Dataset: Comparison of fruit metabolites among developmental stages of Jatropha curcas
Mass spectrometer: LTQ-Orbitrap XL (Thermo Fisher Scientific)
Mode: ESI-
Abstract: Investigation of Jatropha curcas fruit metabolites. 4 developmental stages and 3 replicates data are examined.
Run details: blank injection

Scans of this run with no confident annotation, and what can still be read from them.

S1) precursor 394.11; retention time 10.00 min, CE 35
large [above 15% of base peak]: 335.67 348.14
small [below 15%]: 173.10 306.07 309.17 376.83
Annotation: Tentative composition C17H20N3O6S-. This ion alone may not settle the call.

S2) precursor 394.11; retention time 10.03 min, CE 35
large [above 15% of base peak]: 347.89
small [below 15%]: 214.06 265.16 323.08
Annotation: Tentative composition C17H20N3O6S-. This ion alone may not settle the call.

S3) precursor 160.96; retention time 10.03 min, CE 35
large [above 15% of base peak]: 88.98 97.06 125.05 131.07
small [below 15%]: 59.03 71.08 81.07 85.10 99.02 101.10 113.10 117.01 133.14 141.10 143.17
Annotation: Tentative composition C6H3Cl2O-. May be an in-source fragment.

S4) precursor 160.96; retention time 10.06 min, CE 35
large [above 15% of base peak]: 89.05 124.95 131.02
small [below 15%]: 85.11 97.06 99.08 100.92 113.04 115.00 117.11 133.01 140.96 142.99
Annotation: Tentative composition C6H3Cl2O-. May be an in-source fragment.

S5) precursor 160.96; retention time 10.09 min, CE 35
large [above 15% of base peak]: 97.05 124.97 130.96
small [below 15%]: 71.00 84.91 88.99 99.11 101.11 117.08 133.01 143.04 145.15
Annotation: Tentative composition C6H3Cl2O-. May be an in-source fragment.

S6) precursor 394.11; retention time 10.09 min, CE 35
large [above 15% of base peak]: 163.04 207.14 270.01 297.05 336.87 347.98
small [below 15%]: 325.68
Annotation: Tentative composition C17H20N3O6S-. This ion alone may not settle the call.

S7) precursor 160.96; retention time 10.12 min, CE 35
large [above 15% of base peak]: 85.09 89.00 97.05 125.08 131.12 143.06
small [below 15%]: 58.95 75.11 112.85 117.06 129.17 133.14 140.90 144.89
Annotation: Tentative composition C6H3Cl2O-. May be an in-source fragment.

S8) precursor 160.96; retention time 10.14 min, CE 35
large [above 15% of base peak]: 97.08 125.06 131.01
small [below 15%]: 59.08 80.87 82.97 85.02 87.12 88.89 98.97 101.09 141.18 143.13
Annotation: Tentative composition C6H3Cl2O-. May be an in-source fragment.
